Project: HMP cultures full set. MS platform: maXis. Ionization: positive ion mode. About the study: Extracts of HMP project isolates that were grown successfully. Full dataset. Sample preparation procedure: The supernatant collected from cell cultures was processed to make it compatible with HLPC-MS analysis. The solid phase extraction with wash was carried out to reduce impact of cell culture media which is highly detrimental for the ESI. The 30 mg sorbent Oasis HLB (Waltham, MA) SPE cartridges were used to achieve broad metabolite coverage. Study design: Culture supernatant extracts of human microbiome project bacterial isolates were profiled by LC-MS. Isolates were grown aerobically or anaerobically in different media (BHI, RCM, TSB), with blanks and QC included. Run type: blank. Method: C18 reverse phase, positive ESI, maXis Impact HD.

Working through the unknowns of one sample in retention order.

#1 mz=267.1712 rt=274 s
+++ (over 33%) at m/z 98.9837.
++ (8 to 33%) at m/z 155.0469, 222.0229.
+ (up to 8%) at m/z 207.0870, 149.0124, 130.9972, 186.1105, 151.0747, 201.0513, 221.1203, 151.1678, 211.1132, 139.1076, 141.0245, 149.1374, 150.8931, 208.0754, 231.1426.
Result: [M+H]+ of C12H27O4P; a weak lead is Tributyl phosphate, CCCCOP(=O)(OCCCC)OCCCC or something close to it. Class: Organic phosphoric acids and derivatives.
Chance of each structure for C12H27O4P [M+H]+: 0.39 Tributyl phosphate, CCCCOP(=O)(OCCCC)OCCCC | 0.09 Triisobutyl phosphate, CC(C)COP(=O)(OCC(C)C)OCC(C)C | 0.52 none of these
Assigned peaks: 98.9837 H4O4P+ | 155.0469 C4H12O4P+

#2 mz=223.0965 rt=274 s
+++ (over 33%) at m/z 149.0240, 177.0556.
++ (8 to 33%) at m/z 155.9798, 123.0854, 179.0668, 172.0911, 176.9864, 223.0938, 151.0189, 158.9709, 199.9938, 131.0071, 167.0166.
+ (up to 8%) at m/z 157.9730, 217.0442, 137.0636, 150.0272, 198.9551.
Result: C12H15O4+; most likely C12H14O4 as [M+H]+. No structure assigned.

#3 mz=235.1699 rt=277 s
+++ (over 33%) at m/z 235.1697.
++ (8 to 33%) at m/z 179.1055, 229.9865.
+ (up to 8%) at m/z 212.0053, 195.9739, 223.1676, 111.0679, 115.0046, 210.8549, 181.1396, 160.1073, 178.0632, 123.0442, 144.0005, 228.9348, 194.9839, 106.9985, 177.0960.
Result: Ion formula C15H23O2+; adduct and structure open. This scan alone may not settle the call.

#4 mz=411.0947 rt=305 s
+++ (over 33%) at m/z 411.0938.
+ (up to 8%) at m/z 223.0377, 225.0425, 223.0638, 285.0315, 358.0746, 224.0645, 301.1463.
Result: Ion formula probably C20H15F3N2NaO3+. This ion alone may not settle the call.
Assigned peaks: 224.0645 C10H10F3NNa+ | 411.0938 precursor

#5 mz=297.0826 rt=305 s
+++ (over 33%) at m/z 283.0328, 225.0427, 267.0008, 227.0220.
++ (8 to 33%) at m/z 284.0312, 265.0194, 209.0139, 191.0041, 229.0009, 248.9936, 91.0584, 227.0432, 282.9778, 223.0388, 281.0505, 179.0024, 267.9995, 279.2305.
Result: Unknown.

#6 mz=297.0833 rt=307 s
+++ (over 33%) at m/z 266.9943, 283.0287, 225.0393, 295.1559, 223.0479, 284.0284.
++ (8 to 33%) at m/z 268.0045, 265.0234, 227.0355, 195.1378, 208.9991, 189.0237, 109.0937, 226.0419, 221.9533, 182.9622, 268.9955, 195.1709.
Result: No annotation.

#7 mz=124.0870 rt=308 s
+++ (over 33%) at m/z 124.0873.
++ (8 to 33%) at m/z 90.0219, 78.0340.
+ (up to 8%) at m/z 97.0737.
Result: C6H10N3+; most likely C6H9N3 as [M+H]+. No structure assigned.

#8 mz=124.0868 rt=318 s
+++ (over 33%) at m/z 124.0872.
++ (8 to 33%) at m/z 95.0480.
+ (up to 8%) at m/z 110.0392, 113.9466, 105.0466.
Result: C6H10N3+; most likely C6H9N3 as [M+H]+. No structure assigned.

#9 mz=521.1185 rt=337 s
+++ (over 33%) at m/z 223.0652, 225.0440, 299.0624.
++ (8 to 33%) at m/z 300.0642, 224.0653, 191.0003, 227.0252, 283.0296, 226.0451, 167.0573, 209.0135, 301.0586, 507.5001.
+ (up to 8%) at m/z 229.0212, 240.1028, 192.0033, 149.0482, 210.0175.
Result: Likely siloxane background ion.

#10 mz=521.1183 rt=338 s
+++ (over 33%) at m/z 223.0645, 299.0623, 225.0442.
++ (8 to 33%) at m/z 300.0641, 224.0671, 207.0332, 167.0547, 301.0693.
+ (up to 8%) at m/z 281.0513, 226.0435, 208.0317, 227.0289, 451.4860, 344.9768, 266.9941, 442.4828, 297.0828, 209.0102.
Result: Likely siloxane background ion.

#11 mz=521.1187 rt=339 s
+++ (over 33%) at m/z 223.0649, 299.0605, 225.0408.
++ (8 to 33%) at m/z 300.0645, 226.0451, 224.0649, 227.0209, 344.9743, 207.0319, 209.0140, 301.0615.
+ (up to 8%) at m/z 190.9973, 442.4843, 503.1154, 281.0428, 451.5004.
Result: Likely siloxane background ion.

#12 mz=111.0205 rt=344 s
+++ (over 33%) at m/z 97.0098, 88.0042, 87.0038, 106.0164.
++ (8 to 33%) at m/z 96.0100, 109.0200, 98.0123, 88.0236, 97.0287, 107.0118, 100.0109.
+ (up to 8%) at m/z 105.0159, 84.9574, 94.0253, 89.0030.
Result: Ion formula C2H8O3P+; adduct and structure open. This scan alone may not settle the call. Some main peaks are unassigned, so the spectrum may be mixed.

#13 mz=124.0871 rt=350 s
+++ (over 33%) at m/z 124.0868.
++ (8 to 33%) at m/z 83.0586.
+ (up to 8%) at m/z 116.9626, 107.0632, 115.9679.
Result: Ion formula C6H10N3+; adduct and structure open. This scan alone may not settle the call.

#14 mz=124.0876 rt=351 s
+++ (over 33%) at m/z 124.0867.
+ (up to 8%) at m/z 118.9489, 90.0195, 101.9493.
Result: Ion formula probably C6H10N3+. This scan alone may not settle the call.

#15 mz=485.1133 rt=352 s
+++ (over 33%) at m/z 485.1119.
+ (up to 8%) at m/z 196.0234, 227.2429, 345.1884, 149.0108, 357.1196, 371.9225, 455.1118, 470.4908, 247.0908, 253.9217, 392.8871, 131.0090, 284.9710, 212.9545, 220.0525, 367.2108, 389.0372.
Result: Ion formula probably C23H21F3N2NaO3S+. This ion alone may not settle the call.

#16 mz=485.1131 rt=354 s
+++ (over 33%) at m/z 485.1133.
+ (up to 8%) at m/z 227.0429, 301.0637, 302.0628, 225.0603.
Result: Ion formula probably C23H21F3N2NaO3S+. This ion alone may not settle the call.
Assigned peaks: 225.0603 C9H9F3N2Na+ | 485.1133 precursor

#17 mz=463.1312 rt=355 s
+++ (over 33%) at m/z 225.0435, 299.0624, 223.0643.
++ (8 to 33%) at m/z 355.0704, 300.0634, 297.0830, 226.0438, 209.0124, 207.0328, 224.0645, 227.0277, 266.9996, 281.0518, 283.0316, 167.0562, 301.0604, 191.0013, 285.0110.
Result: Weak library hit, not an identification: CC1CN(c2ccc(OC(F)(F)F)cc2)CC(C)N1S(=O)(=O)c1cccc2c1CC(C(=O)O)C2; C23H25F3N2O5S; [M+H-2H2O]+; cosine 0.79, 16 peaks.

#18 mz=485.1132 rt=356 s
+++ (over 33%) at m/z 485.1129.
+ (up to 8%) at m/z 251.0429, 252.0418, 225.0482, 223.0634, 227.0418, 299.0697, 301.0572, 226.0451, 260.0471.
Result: Ion formula probably C23H21F3N2NaO3S+. This ion alone may not settle the call.

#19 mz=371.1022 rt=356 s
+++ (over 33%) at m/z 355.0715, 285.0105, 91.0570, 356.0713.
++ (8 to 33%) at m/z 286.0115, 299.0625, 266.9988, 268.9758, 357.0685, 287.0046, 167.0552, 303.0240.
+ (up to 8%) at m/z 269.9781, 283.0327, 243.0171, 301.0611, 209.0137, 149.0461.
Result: Likely siloxane background ion.

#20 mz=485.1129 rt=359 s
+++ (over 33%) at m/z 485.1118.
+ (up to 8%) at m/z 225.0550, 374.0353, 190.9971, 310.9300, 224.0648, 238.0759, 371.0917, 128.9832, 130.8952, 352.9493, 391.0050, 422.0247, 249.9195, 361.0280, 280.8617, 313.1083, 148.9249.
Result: Ion formula probably C23H21F3N2NaO3S+. This ion alone may not settle the call.

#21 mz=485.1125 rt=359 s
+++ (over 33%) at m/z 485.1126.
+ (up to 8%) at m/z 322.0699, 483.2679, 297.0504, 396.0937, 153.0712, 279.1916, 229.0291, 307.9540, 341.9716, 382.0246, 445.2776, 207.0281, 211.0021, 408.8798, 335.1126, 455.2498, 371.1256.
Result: Ion formula probably C23H21F3N2NaO3S+. This ion alone may not settle the call.
Assigned peaks: 382.0246 C19H10F3NaO2S+• | 485.1126 precursor

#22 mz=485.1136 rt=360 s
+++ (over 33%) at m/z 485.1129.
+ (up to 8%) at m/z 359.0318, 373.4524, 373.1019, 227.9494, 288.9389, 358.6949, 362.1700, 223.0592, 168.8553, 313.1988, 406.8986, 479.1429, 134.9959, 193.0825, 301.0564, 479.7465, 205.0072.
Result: Ion formula probably C23H21F3N2NaO3S+. This ion alone may not settle the call.

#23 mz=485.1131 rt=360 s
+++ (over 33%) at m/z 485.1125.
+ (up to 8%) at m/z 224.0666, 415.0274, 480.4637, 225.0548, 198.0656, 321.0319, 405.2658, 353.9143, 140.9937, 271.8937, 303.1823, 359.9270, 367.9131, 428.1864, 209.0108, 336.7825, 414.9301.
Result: Ion formula probably C23H21F3N2NaO3S+. This ion alone may not settle the call.

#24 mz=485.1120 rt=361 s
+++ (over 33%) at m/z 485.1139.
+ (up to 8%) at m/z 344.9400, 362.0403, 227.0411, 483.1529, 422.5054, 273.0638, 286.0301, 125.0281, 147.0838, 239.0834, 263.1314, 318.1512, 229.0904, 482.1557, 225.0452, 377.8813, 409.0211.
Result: Ion formula probably C23H21F3N2NaO3S+. This ion alone may not settle the call.
Assigned peaks: 147.0838 C7H15OS+ | 485.1139 precursor

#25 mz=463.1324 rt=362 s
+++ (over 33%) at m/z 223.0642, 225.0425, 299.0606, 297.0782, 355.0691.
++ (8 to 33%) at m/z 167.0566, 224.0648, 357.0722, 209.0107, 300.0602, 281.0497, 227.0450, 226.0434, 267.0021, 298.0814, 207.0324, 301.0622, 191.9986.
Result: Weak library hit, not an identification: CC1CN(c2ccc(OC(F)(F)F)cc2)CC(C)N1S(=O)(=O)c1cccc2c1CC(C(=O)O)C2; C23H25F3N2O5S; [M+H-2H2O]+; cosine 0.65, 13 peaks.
